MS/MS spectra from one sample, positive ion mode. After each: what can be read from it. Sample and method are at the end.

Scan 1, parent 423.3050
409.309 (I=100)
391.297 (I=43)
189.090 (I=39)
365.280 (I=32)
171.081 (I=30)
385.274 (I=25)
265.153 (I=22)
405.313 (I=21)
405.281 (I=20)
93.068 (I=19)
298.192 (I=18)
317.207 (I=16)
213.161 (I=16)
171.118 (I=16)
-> Small ions: 171.118 C13H15+. Eluted at 7.4 min.

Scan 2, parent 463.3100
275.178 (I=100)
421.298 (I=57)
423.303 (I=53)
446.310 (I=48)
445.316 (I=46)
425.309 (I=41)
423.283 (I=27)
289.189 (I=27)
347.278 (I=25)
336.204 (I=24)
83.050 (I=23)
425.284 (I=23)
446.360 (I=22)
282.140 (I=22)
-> Mass differences fit C2H2O to 421.298. Small ions: 83.050 C5H7O+. Eluted at 7.6 min.

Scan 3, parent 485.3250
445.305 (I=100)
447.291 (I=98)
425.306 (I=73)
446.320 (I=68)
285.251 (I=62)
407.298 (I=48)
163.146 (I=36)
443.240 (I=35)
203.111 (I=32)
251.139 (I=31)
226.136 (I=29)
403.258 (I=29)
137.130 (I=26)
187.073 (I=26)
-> Best ion formula, uncertain: C28H46NaO5+. Eluted at 7.5 min.

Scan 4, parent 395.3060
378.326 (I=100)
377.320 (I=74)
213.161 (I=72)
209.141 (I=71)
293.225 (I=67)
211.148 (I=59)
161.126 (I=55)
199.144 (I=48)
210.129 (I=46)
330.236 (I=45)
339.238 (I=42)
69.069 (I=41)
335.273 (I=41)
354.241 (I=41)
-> Small ions: 69.069 C5H9+. Eluted at 7.5 min.

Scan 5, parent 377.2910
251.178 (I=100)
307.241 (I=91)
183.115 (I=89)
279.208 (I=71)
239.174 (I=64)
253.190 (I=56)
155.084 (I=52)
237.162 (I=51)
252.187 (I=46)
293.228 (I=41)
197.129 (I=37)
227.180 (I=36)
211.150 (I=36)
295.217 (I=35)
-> Unassigned. Eluted at 7.4 min.

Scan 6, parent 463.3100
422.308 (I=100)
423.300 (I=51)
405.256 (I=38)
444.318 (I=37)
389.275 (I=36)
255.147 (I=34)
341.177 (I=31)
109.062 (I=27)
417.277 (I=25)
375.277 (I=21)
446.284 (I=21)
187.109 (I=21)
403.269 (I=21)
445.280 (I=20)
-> Mass differences fit NH3 to 446.284. Eluted at 7.5 min.

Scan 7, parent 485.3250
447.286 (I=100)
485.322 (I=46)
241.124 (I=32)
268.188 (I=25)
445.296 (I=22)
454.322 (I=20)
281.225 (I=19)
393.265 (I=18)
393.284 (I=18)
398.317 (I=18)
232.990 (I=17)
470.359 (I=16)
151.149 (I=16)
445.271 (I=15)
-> Unassigned. Eluted at 7.5 min.

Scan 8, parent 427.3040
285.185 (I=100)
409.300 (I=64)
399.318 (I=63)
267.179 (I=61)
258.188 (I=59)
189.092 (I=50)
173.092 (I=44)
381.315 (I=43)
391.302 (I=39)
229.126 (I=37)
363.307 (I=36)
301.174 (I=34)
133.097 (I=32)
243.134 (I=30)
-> Small ions: 173.092 C7H13N2O3+, 133.097 C5H13N2O2+. Eluted at 7.5 min.

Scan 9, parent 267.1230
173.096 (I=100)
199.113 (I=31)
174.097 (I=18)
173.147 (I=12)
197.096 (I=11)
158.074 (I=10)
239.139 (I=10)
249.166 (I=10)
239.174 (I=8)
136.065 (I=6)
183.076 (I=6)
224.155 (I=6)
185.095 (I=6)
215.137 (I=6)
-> Best ion formula, uncertain: C14H19O5+. Eluted at 7.5 min.
Assigned peaks: 173.096 C12H13O+ (loss of C2H6O4)

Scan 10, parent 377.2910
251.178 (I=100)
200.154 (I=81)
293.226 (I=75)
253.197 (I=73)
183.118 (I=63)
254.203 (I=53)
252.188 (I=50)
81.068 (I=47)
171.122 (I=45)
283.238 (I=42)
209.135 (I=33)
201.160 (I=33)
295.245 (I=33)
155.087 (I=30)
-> Not annotated. Eluted at 7.4 min.

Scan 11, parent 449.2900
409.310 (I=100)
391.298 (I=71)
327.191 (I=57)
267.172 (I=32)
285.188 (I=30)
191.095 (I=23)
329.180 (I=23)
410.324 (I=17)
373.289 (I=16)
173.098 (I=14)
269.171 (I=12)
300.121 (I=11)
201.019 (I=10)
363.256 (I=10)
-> Unassigned. Eluted at 7.6 min.

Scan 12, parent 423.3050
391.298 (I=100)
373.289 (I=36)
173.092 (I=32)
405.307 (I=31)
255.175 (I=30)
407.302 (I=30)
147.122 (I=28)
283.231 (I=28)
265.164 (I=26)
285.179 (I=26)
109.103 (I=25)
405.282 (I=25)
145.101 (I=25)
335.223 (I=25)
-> Small ions: 173.092 C7H13N2O3+, 145.101 C11H13+. Eluted at 7.5 min.

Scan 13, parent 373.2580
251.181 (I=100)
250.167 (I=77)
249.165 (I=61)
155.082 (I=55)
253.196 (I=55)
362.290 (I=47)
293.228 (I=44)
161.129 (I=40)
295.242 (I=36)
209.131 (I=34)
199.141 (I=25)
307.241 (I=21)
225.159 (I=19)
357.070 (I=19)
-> Small ions: 161.129 C7H17N2O2+. Eluted at 7.5 min.

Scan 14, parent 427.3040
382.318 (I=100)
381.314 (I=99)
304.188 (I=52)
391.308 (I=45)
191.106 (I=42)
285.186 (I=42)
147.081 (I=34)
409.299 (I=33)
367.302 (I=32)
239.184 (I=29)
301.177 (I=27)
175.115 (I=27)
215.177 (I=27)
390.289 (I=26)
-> No annotation. Eluted at 7.5 min.

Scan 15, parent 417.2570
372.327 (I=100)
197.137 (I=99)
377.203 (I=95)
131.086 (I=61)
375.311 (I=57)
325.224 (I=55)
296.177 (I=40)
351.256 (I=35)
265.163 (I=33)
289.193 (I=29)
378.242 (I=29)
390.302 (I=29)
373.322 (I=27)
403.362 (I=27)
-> Small ions: 131.086 C10H11+. Eluted at 7.4 min.

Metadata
Organism or sample type: Lecanicillium psalliotae
Acquired on: Xevo TQ MS
This injection: strain: H35; medium: oats
Data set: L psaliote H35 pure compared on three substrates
